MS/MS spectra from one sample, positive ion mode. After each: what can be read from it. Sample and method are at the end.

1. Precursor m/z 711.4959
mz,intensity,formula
59.061,100,C2H7N2+
91.929,25,
88.113,11,C5H14N+
91.935,5,
227.018,4,
344.030,4,
Which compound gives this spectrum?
Tentative composition C42H67N2O7+. Another ion of the same compound would help confirm this. RT 8.5 min.

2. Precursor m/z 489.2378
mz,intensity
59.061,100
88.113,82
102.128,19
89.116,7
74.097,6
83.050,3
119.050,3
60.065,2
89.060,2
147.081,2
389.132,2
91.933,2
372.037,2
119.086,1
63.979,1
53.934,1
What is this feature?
The ion is C22H43KO7P+. Another ion of the same compound would help confirm this. Much of the strong signal is not assigned to this ion. RT 2.4 min.

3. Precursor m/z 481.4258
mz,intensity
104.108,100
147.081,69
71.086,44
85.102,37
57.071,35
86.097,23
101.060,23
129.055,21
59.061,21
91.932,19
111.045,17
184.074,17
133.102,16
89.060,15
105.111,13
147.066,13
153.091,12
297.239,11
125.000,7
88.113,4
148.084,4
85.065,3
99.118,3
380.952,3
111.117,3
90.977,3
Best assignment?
By mass alone: 133.102 C10H13+, 104.108 C5H14NO+, 89.060 C4H9O2+, 86.097 C5H12N+, 85.102 C6H13+, 71.086 C5H11+, 59.061 C2H7N2+, 57.071 C4H9+. Formula: undetermined. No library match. RT 4.6 min.

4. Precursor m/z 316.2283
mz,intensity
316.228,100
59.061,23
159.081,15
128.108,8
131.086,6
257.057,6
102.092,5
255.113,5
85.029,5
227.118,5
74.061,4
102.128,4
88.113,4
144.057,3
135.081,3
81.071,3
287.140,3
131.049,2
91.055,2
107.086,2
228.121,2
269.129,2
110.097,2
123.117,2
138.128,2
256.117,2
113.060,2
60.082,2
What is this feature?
By mass alone: 138.128 C9H16N+, 131.086 C10H11+, 123.117 C9H15+, 110.097 C7H12N+, 107.086 C8H11+, 102.128 C6H16N+, 91.055 C7H7+, 88.113 C5H14N+, 85.029 C4H5O2+, 81.071 C6H9+, 74.061 C3H8NO+, 60.082 C3H10N+, 59.061 C2H7N2+. Formula: undetermined. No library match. RT 1.9 min.

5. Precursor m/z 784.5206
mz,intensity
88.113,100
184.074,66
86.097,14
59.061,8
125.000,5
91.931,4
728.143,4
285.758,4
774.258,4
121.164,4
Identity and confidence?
By mass alone: 88.113 C5H14N+, 86.097 C5H12N+, 59.061 C2H7N2+. Formula: undetermined. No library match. RT 9.7 min.

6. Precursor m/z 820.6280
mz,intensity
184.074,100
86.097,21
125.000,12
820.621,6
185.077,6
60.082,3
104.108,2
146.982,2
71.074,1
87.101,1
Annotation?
By mass alone: 86.097 C5H12N+. Formula: undetermined. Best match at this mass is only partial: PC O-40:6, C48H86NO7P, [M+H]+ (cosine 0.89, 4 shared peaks). RT 12.7 min.

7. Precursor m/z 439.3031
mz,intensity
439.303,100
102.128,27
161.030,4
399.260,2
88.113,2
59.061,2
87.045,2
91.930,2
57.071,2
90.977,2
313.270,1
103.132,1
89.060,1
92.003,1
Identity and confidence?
By mass alone: 102.128 C6H16N+, 88.113 C5H14N+, 87.045 C4H7O2+, 59.061 C2H7N2+, 57.071 C4H9+. Formula: undetermined. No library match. RT 5.3 min.

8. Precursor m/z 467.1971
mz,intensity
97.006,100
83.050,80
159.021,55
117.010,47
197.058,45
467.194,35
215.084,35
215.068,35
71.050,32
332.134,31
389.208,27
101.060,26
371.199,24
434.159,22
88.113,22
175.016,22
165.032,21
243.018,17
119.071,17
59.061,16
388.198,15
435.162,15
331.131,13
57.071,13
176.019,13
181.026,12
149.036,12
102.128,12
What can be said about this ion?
By mass alone: 119.071 C5H11O3+, 102.128 C6H16N+, 88.113 C5H14N+, 71.050 C4H7O+, 59.061 C2H7N2+, 57.071 C4H9+. Formula: undetermined. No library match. RT 2.1 min.

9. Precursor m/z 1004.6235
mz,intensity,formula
89.060,100,C4H9O2+ from *CCOCCO
133.086,42,C6H13O3+ from *CCOCCOCCO
1004.610,28,
87.045,26,C4H7O2+
987.591,11,
91.930,10,
177.113,8,C8H17O4+ from *CCOCCOCCOCCO
574.271,7,
387.966,7,
887.630,7,
433.200,6,
What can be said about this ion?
Likely OCCOCCOCCOCCOCCOCCOCCOCCOCCOCCOCCOCCOCCOCCOCCOCCOCCOCCOCCOCCOCCOCCO (C44H90O23, [M+NH4]+). Likely class: Organooxygen compounds. RT 1.6 min.
Ranked candidates for C44H90O23 [M+NH4]+: OCCOCCOCCOCCOCCOCCOCCOCCOCCOCCOCCOCCOCCOCCOCCOCCOCCOCCOCCOCCOCCOCCO 73% | not listed 27%

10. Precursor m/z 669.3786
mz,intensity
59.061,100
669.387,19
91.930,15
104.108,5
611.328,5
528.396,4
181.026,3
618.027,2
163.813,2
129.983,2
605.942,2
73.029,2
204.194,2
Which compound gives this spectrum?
By mass alone: 104.108 C5H14NO+, 59.061 C2H7N2+. Formula: undetermined. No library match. RT 3.9 min.

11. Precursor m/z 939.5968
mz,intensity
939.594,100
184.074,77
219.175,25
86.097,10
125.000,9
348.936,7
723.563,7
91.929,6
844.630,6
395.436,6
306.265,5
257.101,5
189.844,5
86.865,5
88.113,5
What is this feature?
By mass alone: 88.113 C5H14N+, 86.097 C5H12N+. Formula: undetermined. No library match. RT 11.0 min.

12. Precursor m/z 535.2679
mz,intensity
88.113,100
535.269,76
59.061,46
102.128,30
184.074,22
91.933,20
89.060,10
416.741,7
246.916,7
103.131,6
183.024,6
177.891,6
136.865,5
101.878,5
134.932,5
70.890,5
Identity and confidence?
By mass alone: 102.128 C6H16N+, 89.060 C4H9O2+, 88.113 C5H14N+, 59.061 C2H7N2+. Formula: undetermined. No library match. RT 4.4 min.

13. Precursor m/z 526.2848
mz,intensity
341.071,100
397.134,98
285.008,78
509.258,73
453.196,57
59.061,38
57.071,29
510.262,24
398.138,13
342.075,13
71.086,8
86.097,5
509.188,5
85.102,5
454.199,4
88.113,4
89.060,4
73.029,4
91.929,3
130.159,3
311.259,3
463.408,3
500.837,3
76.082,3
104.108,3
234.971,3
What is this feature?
Precursor loses NH3 to 509.258. By mass alone: 86.097 C5H12N+, 71.086 C5H11+, 59.061 C2H7N2+, 57.071 C4H9+. Formula: undetermined. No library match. RT 3.6 min.

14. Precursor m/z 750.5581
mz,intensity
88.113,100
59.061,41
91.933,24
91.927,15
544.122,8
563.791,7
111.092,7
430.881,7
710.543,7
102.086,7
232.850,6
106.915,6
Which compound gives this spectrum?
By mass alone: 111.092 C6H11N2+, 88.113 C5H14N+, 59.061 C2H7N2+. Formula: undetermined. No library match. RT 4.8 min.

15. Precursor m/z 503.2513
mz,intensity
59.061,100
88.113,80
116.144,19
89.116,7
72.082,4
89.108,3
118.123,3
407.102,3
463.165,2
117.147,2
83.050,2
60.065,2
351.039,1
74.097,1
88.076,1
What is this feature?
By mass alone: 116.144 C7H18N+, 88.113 C5H14N+, 59.061 C2H7N2+. Formula: undetermined. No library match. RT 2.2 min.

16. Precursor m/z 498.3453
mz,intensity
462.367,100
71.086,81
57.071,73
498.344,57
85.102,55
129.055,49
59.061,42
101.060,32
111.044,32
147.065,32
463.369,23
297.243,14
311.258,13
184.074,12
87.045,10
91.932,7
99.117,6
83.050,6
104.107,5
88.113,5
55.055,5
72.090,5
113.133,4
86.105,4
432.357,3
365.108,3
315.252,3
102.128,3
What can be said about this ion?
By mass alone: 104.107 C5H14NO+, 99.117 C7H15+, 88.113 C5H14N+, 87.045 C4H7O2+, 85.102 C6H13+, 71.086 C5H11+, 59.061 C2H7N2+, 57.071 C4H9+. Formula: undetermined. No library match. RT 5.6 min.

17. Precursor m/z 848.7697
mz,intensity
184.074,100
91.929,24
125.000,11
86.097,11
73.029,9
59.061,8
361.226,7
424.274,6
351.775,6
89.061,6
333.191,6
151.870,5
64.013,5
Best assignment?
By mass alone: 89.061 C4H9O2+, 86.097 C5H12N+, 73.029 C3H5O2+, 59.061 C2H7N2+. Formula: undetermined. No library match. RT 8.7 min.

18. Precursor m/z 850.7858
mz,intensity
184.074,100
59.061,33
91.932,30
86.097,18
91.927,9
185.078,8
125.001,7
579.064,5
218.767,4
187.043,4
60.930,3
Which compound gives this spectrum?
By mass alone: 86.097 C5H12N+, 59.061 C2H7N2+. Formula: undetermined. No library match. RT 9.5 min.

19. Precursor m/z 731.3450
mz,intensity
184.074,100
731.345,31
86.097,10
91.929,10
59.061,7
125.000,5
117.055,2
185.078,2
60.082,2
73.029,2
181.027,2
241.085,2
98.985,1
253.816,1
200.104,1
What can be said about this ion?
By mass alone: 86.097 C5H12N+, 59.061 C2H7N2+. Formula: undetermined. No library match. RT 4.2 min.

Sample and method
Organism or sample type: Homo sapiens
Mass spectrometer: Q-Exactive
Preparation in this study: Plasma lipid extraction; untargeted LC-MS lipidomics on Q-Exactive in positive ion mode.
Method: positive mode LC-MS, Q-Exactive
Clinical group: early-stage lung cancer
Material: plasma
Title: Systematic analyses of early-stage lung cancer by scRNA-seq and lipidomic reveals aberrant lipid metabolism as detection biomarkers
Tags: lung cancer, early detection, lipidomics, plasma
